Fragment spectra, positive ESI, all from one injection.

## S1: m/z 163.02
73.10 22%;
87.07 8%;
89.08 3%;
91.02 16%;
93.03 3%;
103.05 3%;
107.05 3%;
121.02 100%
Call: Likely inorganic or metal-containing ion. This scan alone may not settle the call. Confidence 0.77. Eluted at 30.7 min. Collision energy 35.

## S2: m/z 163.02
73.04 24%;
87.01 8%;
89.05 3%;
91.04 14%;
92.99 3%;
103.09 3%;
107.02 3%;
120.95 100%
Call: Likely inorganic or metal-containing ion. This scan alone may not settle the call. Confidence 0.78. Eluted at 30.8 min. Collision energy 35.

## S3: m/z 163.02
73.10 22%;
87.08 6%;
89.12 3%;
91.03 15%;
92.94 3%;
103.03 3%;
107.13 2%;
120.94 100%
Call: Likely inorganic or metal-containing ion. This scan alone may not settle the call. Confidence 0.77. Eluted at 30.8 min. Collision energy 35.

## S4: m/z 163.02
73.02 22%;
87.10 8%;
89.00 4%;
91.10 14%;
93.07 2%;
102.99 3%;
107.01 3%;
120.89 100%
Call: Likely inorganic or metal-containing ion. This scan alone may not settle the call. Confidence 0.77. Eluted at 30.8 min. Collision energy 35.

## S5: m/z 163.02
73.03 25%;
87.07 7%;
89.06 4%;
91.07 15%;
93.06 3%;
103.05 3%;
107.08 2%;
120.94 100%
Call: Likely inorganic or metal-containing ion. This scan alone may not settle the call. Confidence 0.74. Eluted at 30.9 min. Collision energy 35.

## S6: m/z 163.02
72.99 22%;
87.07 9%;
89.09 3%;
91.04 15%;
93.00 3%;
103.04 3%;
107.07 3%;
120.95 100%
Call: Likely inorganic or metal-containing ion. This scan alone may not settle the call. Confidence 0.75. Eluted at 30.9 min. Collision energy 35.

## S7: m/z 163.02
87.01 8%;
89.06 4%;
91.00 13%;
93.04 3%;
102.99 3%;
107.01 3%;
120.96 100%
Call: Likely inorganic or metal-containing ion. This scan alone may not settle the call. Confidence 0.78. Eluted at 30.9 min. Collision energy 35.

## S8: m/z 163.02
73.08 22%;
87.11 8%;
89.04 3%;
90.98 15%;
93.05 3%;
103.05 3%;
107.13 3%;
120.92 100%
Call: Likely inorganic or metal-containing ion. This scan alone may not settle the call. Confidence 0.78. Eluted at 30.9 min. Collision energy 35.

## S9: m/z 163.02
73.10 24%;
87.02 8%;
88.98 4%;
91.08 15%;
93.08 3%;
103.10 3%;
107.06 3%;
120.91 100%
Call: Likely inorganic or metal-containing ion. This scan alone may not settle the call. Confidence 0.77. Eluted at 31.0 min. Collision energy 35.

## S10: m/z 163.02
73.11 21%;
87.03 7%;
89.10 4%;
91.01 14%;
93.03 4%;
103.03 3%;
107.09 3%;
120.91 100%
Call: Likely inorganic or metal-containing ion. This scan alone may not settle the call. Confidence 0.78. Eluted at 31.0 min. Collision energy 35.

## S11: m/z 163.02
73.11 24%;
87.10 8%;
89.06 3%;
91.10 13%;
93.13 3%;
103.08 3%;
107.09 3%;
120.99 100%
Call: Likely inorganic or metal-containing ion. This scan alone may not settle the call. Confidence 0.76. Eluted at 31.0 min. Collision energy 35.

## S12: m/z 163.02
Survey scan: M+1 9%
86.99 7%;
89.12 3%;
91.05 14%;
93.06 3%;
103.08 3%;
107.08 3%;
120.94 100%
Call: Likely inorganic or metal-containing ion. This scan alone may not settle the call. Confidence 0.78. Eluted at 31.1 min. Collision energy 35.

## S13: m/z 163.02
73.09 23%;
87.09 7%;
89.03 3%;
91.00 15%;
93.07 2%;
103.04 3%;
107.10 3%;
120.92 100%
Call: Likely inorganic or metal-containing ion. This scan alone may not settle the call. Confidence 0.78. Eluted at 31.1 min. Collision energy 35.

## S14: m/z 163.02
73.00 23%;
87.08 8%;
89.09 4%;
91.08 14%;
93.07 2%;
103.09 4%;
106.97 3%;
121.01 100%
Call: Likely inorganic or metal-containing ion. This scan alone may not settle the call. Confidence 0.78. Eluted at 31.1 min. Collision energy 35.

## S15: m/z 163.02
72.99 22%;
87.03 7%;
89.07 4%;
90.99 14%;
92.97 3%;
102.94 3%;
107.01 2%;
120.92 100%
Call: Likely inorganic or metal-containing ion. This scan alone may not settle the call. Confidence 0.77. Eluted at 31.1 min. Collision energy 35.

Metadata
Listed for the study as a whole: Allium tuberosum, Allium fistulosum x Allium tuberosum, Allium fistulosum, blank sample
Instrument: LTQ-FT (Thermo Fisher Scientific)
Sample metadata: tissue: leaf; organism: Allium tuberosum; cultivar: Kinumidori
Data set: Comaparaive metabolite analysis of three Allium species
